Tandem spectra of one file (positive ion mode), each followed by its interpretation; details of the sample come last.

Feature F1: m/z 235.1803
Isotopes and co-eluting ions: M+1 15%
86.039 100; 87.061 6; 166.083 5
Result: Best ion formula, uncertain: C14H23N2O+. Some main peaks are unassigned, so the spectrum may be mixed. It comes off at 18.0 min. Collision energy 35.

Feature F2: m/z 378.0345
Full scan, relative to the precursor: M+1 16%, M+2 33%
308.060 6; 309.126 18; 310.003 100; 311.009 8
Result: Likely inorganic or metal-containing ion. This scan alone may not settle the call. It comes off at 18.0 min. Collision energy 35.

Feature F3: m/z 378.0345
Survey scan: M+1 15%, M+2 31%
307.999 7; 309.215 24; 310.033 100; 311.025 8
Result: Likely inorganic or metal-containing ion. This scan alone may not settle the call. It comes off at 18.1 min. Collision energy 35.

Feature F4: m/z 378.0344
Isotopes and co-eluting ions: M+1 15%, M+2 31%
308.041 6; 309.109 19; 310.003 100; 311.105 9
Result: Likely inorganic or metal-containing ion. This scan alone may not settle the call. It comes off at 18.1 min. Collision energy 35.

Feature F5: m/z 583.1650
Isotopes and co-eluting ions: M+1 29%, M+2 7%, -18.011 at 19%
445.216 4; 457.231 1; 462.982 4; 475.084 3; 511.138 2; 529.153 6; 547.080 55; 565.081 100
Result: Best ion formula, uncertain: C26H31O15+. Another ion of the same compound would help confirm this. Some main peaks are unassigned, so the spectrum may be mixed. It comes off at 18.2 min. Collision energy 35.

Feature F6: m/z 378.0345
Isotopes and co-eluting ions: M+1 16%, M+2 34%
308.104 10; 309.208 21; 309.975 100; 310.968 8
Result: Likely inorganic or metal-containing ion. It comes off at 18.2 min. Collision energy 35.

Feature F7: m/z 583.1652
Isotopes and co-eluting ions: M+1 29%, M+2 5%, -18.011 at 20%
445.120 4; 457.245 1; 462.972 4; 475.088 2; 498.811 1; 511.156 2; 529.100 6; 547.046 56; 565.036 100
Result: Best ion formula, uncertain: C26H31O15+. Another ion of the same compound would help confirm this. Some main peaks are unassigned, so the spectrum may be mixed. It comes off at 18.2 min. Collision energy 35.

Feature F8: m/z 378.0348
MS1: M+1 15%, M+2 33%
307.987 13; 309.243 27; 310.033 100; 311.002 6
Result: Likely inorganic or metal-containing ion. This scan alone may not settle the call. It comes off at 18.2 min. Collision energy 35.

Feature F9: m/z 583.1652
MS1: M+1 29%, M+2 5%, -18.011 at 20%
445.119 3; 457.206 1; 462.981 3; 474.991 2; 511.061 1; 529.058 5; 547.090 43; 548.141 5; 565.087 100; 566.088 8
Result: Best ion formula, uncertain: C26H31O15+. Another ion of the same compound would help confirm this. Some main peaks are unassigned, so the spectrum may be mixed. It comes off at 18.2 min. Collision energy 35.

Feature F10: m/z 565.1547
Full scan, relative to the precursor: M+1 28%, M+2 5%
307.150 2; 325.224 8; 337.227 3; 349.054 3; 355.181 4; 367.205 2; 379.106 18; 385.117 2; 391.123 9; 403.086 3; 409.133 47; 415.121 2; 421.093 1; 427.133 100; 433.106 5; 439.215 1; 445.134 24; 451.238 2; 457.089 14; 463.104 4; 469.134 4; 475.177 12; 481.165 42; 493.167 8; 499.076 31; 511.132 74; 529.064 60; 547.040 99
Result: Best ion formula, uncertain: C26H29O14+. This scan alone may not settle the call. Some main peaks are unassigned, so the spectrum may be mixed. It comes off at 18.2 min. Collision energy 35.

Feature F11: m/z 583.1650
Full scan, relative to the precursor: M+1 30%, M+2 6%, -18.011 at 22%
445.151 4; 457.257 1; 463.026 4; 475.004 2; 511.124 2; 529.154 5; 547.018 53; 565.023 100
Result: Best ion formula, uncertain: C26H31O15+. Another ion of the same compound would help confirm this. Some main peaks are unassigned, so the spectrum may be mixed. It comes off at 18.2 min. Collision energy 35.

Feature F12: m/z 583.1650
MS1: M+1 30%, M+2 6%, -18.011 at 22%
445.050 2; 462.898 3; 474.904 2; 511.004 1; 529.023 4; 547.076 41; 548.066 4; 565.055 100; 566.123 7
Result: Best ion formula, uncertain: C26H31O15+. Another ion of the same compound would help confirm this. Some main peaks are unassigned, so the spectrum may be mixed. It comes off at 18.2 min. Collision energy 35.

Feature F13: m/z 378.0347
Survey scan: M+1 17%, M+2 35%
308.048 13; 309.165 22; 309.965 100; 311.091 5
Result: Likely inorganic or metal-containing ion. This scan alone may not settle the call. It comes off at 18.2 min. Collision energy 35.

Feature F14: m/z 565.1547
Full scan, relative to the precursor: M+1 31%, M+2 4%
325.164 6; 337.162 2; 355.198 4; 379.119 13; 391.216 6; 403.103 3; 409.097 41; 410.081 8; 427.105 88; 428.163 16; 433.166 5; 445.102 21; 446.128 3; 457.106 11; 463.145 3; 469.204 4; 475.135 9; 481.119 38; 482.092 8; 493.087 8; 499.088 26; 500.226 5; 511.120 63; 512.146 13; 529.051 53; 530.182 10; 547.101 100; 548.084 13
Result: Best ion formula, uncertain: C26H29O14+. Some main peaks are unassigned, so the spectrum may be mixed. It comes off at 18.2 min. Collision energy 35.

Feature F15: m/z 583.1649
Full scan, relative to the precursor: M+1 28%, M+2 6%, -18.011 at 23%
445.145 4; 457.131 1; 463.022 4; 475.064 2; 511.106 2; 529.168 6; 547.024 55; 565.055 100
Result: Best ion formula, uncertain: C26H31O15+. Another ion of the same compound would help confirm this. Some main peaks are unassigned, so the spectrum may be mixed. It comes off at 18.3 min. Collision energy 35.

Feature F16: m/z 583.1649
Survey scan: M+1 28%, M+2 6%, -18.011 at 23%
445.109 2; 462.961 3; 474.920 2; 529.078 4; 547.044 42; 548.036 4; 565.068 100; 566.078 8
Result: Best ion formula, uncertain: C26H31O15+. Another ion of the same compound would help confirm this. Some main peaks are unassigned, so the spectrum may be mixed. It comes off at 18.3 min. Collision energy 35.

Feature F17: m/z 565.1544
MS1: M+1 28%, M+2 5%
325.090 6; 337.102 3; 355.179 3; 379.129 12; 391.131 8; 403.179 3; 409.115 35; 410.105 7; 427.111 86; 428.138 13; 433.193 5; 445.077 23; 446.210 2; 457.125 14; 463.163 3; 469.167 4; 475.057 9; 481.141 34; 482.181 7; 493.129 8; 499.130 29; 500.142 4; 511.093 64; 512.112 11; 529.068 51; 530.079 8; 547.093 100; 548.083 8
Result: Best ion formula, uncertain: C26H29O14+. This scan alone may not settle the call. Some main peaks are unassigned, so the spectrum may be mixed. It comes off at 18.3 min. Collision energy 35.

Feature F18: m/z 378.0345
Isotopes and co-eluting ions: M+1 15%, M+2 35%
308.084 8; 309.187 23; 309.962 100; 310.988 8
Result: Likely inorganic or metal-containing ion. This scan alone may not settle the call. It comes off at 18.3 min. Collision energy 35.

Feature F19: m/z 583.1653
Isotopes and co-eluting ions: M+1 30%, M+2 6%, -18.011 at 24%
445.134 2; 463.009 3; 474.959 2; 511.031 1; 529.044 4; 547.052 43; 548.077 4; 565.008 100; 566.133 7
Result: Best ion formula, uncertain: C26H31O15+. Another ion of the same compound would help confirm this. Some main peaks are unassigned, so the spectrum may be mixed. It comes off at 18.3 min. Collision energy 35.

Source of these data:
Listed for the study as a whole: Jatropha curcas, blank sample
Instrument: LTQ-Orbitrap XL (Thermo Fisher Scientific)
Sample metadata: tissue: fruit; isolate: KDRI2022_SE15_JC0002; organism: Jatropha curcas
Dataset: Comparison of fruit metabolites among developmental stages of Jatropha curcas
